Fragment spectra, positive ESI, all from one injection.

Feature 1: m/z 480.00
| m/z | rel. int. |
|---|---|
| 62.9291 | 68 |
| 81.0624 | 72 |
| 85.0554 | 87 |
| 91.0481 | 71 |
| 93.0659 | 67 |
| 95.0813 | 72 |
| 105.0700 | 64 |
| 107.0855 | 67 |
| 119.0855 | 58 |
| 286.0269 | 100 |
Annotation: Low-mass fragments fit 119.0855 C9H11+, 107.0855 C8H11+, 105.0700 C8H9+. No confident formula. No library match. RT = 680 s

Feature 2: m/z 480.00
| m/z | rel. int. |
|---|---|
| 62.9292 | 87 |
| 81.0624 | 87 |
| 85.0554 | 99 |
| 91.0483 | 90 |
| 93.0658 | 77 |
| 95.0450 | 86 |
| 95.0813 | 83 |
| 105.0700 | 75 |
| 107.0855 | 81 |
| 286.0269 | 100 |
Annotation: Low-mass fragments fit 107.0855 C8H11+, 105.0700 C8H9+. No confident formula. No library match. RT = 680 s

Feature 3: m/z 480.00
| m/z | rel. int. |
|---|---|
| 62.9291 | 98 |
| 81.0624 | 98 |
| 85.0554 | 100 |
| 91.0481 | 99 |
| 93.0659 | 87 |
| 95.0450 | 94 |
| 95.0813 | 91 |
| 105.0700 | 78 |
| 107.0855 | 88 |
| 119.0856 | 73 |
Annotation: Low-mass fragments fit 119.0856 C9H11+, 107.0855 C8H11+, 105.0700 C8H9+. No confident formula. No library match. RT = 681 s

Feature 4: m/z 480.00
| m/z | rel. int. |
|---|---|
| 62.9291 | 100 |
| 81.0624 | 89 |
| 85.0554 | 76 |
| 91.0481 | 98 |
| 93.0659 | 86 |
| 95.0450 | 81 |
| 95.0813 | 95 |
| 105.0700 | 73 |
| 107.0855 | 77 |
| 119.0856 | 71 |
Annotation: Low-mass fragments fit 119.0856 C9H11+, 107.0855 C8H11+, 105.0700 C8H9+. No confident formula. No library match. RT = 681 s

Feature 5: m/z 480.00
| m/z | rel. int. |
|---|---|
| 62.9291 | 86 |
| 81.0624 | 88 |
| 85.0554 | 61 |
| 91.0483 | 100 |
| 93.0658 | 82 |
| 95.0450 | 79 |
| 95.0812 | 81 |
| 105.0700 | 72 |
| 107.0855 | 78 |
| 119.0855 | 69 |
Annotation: Low-mass fragments fit 119.0855 C9H11+, 107.0855 C8H11+, 105.0700 C8H9+. No confident formula. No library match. RT = 682 s

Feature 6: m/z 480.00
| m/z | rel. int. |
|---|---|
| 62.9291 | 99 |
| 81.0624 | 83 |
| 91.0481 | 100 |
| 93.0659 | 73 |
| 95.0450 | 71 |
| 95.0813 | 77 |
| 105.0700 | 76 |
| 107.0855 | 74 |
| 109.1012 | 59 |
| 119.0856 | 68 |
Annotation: Low-mass fragments fit 119.0856 C9H11+, 109.1012 C8H13+, 107.0855 C8H11+, 105.0700 C8H9+. No confident formula. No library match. RT = 682 s

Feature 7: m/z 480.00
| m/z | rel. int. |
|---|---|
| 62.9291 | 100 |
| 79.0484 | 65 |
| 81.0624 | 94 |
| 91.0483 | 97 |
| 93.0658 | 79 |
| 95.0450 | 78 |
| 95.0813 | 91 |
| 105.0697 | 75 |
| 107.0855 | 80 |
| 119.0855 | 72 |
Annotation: Low-mass fragments fit 119.0855 C9H11+, 107.0855 C8H11+, 105.0697 C8H9+. No confident formula. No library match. RT = 683 s

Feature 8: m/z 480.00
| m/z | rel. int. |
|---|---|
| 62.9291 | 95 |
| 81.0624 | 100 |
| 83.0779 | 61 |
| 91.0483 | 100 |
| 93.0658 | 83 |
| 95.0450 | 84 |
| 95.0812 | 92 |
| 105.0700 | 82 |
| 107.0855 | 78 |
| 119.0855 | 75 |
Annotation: Low-mass fragments fit 119.0855 C9H11+, 107.0855 C8H11+, 105.0700 C8H9+. No confident formula. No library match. RT = 683 s

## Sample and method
Species named by the depositors: Water
Sample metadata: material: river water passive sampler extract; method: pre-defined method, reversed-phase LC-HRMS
